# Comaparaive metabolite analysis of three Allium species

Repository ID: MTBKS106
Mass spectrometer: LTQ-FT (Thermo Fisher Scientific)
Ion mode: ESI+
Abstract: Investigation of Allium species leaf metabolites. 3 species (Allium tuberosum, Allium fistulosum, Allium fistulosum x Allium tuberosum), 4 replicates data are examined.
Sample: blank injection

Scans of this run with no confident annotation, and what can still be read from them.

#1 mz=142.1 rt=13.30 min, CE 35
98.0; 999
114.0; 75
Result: Ion formula probably C6H12N3O+. A better scan would help confirm this.

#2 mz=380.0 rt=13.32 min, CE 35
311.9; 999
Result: Likely inorganic or metal-containing ion. A better scan would help confirm this. Estimated probability 0.78.

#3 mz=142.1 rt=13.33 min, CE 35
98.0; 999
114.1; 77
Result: Ion formula probably C6H12N3O+. A better scan would help confirm this.

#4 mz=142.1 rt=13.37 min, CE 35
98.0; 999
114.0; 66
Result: Ion formula probably C6H12N3O+.

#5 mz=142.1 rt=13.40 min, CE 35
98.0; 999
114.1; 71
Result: Ion formula probably C6H12N3O+. A better scan would help confirm this.

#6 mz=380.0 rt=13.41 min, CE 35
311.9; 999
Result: Likely inorganic or metal-containing ion. A better scan would help confirm this. Estimated probability 0.78.

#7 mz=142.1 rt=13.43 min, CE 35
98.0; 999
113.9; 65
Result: Ion formula probably C6H12N3O+.

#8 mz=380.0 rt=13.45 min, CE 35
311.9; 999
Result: Likely inorganic or metal-containing ion. A better scan would help confirm this. Estimated probability 0.78.

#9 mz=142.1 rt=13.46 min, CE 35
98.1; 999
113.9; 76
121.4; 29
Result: Ion formula probably C6H12N3O+. Estimated probability 0.55.

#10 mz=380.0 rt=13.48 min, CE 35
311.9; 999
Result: Likely inorganic or metal-containing ion. A better scan would help confirm this. Estimated probability 0.78.

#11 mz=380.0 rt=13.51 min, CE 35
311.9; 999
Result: Likely inorganic or metal-containing ion. A better scan would help confirm this. Estimated probability 0.78.

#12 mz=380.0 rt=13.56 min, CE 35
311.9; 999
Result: Likely inorganic or metal-containing ion. A better scan would help confirm this. Estimated probability 0.78.

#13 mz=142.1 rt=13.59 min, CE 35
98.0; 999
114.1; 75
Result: Ion formula probably C6H12N3O+. A better scan would help confirm this.

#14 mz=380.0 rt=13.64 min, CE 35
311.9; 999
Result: Likely inorganic or metal-containing ion. A better scan would help confirm this. Estimated probability 0.78.

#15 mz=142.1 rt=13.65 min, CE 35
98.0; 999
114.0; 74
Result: Ion formula probably C6H12N3O+. A better scan would help confirm this.
